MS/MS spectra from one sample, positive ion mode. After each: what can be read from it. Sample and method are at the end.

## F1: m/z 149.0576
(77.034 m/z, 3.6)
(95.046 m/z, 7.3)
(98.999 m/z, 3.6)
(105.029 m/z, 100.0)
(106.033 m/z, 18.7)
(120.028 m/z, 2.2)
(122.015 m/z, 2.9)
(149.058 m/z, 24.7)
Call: C7H10NaO2+; most likely C7H10O2 as [M+Na]+. No structure assigned. A better scan would help confirm this. Eluted at 0.0 min.
Peaks:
  95.046: C4H8NaO+ (loss of C3H2O)
  105.029: C5H6NaO+ (loss of C2H4O)
  149.058: C7H10NaO2+ (precursor)

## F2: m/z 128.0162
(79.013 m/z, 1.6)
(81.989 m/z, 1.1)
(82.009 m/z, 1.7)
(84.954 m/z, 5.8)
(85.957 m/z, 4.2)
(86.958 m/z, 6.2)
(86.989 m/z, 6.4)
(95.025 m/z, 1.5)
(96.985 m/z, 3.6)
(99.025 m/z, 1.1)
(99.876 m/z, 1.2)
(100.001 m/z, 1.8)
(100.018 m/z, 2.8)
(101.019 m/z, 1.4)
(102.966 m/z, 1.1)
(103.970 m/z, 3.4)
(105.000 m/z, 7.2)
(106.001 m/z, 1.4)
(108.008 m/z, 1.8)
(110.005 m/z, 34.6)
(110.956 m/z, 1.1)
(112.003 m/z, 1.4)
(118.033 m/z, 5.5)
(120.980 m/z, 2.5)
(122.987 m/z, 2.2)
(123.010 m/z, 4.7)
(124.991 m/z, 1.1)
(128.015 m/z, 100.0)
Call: Tentatively Pyrithione, On1ccccc1=S (C5H5NOS, [M+H]+). Likely class: Pyridines and derivatives. A better scan would help confirm this. Eluted at 0.2 min.
Chance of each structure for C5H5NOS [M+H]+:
  Pyrithione, On1ccccc1=S 0.62
  none of these 0.38
Peaks:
  86.989: C3H3OS+ (loss of C2H3N)
  110.005: C5H4NS+ (loss of H2O)
  128.015: C5H6NOS+ (precursor)

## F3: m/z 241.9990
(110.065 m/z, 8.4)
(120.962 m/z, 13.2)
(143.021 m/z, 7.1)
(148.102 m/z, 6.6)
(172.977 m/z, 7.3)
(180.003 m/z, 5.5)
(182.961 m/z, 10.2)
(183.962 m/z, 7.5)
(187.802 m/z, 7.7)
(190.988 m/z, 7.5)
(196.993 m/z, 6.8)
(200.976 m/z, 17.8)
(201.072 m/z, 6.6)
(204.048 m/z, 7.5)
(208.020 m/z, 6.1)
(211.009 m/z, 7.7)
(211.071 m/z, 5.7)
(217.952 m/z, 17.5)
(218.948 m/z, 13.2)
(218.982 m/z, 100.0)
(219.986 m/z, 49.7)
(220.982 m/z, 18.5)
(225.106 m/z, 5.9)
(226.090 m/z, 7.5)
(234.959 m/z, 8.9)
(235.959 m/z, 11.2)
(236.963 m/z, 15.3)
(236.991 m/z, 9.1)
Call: Reads as inorganic or metal-containing ion. Eluted at 0.2 min.

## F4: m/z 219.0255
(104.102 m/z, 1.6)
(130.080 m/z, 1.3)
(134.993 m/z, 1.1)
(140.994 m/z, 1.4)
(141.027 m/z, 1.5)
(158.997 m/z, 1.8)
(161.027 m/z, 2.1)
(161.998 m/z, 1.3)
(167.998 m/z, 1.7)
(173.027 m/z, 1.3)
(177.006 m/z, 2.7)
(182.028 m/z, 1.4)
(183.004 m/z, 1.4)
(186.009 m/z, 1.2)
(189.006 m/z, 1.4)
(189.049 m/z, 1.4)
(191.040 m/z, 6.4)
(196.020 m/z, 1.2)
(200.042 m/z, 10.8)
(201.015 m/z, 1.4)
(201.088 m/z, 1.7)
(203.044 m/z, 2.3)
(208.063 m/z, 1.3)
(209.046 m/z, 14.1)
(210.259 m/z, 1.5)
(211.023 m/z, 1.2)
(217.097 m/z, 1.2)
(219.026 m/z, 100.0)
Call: Precursor loses H2O to 201.015, 2 H2O to 183.004. By mass alone: 141.027 C5H5N2O3+. No confident formula. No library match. Eluted at 0.2 min.

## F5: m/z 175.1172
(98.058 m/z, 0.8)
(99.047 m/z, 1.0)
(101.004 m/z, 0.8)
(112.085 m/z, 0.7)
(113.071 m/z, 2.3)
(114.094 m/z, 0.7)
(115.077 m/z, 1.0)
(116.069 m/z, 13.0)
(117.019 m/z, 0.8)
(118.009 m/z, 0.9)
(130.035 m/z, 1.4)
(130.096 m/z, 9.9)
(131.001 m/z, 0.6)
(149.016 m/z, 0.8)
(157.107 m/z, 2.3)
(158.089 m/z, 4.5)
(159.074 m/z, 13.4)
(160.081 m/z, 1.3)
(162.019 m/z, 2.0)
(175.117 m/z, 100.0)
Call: Ion formula C6H15N4O2+; adduct and structure open. Eluted at 0.2 min.
Peaks:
  113.071: C5H9N2O+ (loss of CH6N2O)
  130.096: C5H12N3O+ (loss of CH3NO)
  157.107: C6H13N4O+ (loss of H2O)
  175.117: C6H15N4O2+ (precursor)

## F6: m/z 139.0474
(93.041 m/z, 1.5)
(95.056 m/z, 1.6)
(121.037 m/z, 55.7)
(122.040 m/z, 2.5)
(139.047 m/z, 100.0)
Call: Best ion formula, uncertain: C4H8N2NaO2+. Eluted at 0.3 min.
Peaks:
  121.037: C4H6N2NaO+ (loss of H2O)
  139.047: C4H8N2NaO2+ (precursor)

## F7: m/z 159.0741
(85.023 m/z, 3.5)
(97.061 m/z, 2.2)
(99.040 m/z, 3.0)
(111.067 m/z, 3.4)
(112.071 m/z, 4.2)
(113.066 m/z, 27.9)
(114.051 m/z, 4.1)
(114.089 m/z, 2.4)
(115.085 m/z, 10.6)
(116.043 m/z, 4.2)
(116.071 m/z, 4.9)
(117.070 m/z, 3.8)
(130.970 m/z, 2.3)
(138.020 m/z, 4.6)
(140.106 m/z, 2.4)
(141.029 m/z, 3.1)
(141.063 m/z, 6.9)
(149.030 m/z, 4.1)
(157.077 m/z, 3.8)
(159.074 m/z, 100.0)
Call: Precursor loses H2O to 141.063. By mass alone: 115.085 C5H11N2O+. No confident formula. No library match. Eluted at 0.3 min.

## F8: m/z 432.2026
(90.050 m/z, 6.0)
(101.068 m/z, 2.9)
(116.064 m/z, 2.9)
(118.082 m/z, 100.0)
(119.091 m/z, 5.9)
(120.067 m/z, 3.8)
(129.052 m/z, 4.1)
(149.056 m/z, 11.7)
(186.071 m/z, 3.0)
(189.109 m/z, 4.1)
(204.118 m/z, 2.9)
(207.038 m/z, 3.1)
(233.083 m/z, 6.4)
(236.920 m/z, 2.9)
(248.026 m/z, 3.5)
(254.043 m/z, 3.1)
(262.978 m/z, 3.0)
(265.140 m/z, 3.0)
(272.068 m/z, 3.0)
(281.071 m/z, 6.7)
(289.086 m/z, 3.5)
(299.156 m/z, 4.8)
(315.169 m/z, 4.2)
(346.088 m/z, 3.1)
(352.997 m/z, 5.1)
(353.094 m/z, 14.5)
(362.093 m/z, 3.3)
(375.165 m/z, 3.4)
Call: Best ion formula, uncertain: C23H30NO7+. A better scan would help confirm this. Much of the strong signal is not assigned to this ion. Eluted at 0.3 min.

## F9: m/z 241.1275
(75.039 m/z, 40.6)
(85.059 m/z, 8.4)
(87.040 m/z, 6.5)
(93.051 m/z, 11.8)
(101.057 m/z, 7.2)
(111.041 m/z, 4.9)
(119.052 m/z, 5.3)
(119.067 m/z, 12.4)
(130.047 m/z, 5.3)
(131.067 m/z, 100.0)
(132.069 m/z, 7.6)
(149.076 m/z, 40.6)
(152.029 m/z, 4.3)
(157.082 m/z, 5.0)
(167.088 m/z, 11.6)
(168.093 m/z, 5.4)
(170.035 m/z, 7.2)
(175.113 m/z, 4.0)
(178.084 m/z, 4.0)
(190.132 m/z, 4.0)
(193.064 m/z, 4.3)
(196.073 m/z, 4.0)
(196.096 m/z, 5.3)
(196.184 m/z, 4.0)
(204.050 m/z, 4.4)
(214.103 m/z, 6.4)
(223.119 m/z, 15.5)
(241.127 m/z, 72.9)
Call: Best ion formula, uncertain: C9H21O7+. Much of the strong signal is not assigned to this ion. Eluted at 0.3 min.

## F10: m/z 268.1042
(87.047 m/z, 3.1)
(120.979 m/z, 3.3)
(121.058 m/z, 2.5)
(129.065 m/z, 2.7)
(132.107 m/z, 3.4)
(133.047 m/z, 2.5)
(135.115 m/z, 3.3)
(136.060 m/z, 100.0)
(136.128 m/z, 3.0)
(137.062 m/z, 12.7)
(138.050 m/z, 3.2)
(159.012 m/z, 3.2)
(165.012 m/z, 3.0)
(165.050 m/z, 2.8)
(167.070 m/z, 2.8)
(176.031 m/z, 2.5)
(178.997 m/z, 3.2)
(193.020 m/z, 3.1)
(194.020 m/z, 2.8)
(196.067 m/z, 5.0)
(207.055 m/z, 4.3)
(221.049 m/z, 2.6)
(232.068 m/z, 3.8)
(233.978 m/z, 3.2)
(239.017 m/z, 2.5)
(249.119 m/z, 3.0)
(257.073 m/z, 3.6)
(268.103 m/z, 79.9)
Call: C10H14N5O4+; most likely C10H13N5O4 as [M+H]+. No structure assigned. A better scan would help confirm this. Eluted at 0.4 min.
Chance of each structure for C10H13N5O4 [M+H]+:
  Adenosine, Nc1ncnc2c1ncn2C1OC(CO)C(O)C1O 0.14
  2-(hydroxymethyl)-5-(2-imino-1H-purin-9-yl)oxolane-3,4-diol, N=c1nc2c(c[nH]1)ncn2C1OC(CO)C(O)C1O 0.03
  none of these 0.83

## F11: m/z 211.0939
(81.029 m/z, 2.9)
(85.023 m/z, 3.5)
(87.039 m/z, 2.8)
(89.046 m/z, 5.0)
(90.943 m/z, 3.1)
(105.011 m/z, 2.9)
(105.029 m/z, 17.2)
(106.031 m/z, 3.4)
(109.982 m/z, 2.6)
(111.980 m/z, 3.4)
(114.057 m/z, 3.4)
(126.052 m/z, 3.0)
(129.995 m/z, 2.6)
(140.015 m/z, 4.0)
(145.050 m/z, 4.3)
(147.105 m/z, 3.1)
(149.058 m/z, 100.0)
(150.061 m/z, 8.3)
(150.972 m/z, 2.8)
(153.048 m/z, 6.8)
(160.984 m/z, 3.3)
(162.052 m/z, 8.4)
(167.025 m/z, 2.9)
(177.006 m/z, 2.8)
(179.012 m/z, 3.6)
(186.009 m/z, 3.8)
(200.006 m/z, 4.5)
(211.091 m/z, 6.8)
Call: Best ion formula, uncertain: C9H16NaO4+. Eluted at 0.5 min.
Chance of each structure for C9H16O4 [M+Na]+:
  CCOC(=O)CC1(C)OCC(C)O1 0.12
  none of these 0.88
Peaks:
  105.029: C5H6NaO+
  145.050: C6H9O4+ (loss of C3H7Na)
  211.091: C9H16NaO4+ (precursor)

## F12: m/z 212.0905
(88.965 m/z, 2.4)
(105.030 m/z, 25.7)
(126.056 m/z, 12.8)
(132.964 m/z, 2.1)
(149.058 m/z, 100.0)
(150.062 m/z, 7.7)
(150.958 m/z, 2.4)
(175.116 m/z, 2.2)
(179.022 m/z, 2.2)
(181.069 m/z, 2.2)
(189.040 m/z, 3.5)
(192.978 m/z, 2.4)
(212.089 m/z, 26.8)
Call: C10H14NO4+; most likely C10H10O4 as [M+NH4]+. No structure assigned. Eluted at 0.6 min.
Chance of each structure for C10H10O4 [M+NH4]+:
  2-formyloxyethyl benzoate, O=COCCOC(=O)c1ccccc1 (in silico) 0.19
  none of these 0.81
Peaks:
  149.058: C9H9O2+ (loss of CH5NO2)
  212.089: C10H14NO4+ (precursor)

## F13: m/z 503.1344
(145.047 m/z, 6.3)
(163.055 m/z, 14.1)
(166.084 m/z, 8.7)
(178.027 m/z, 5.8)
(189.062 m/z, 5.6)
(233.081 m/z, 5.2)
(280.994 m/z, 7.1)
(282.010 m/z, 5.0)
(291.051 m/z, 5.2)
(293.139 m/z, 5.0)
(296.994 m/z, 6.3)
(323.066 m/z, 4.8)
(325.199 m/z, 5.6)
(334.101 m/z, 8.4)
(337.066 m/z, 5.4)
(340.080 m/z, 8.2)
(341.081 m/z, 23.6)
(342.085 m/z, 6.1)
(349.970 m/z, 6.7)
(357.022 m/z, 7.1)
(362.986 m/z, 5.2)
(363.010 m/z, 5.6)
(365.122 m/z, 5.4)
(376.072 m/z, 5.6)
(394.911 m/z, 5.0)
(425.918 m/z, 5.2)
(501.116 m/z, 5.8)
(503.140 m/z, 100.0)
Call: Precursor loses C6H10O5 to 341.081, C6H12O6 to 323.066. No confident formula. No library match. Eluted at 0.6 min.

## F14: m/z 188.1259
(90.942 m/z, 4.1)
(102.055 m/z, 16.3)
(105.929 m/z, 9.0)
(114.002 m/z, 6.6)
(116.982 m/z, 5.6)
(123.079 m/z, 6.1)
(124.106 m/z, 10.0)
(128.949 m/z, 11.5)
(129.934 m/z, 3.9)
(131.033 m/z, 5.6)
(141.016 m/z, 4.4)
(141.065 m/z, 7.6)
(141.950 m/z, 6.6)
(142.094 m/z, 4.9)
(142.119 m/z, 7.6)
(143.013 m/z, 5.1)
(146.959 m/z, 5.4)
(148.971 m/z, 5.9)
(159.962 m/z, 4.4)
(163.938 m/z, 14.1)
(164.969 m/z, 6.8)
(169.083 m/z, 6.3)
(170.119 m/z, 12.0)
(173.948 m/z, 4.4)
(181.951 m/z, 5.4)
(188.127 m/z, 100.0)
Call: Precursor loses CH2O2 to 142.119. No confident formula. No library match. Eluted at 0.9 min.

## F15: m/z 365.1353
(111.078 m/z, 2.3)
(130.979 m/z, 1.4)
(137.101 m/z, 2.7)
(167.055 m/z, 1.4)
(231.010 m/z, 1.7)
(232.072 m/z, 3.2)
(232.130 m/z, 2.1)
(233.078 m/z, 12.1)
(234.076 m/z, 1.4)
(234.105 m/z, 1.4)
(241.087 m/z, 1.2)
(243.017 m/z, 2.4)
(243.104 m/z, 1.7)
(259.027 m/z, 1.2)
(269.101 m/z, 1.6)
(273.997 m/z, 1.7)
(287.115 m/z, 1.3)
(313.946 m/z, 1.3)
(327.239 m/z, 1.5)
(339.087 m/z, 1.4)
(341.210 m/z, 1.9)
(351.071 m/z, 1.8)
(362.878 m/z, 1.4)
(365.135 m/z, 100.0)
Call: Best ion formula, uncertain: C20H22NaO5+. Another ion of the same compound would help confirm this. Eluted at 1.1 min.

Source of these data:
Sample origin: Homo sapiens
MS platform: maXis
Study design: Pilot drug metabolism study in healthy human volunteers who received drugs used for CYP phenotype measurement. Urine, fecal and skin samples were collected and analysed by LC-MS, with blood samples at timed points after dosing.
Clinical group: healthy
Material: skin
Project: DrugMetabolism
Accession: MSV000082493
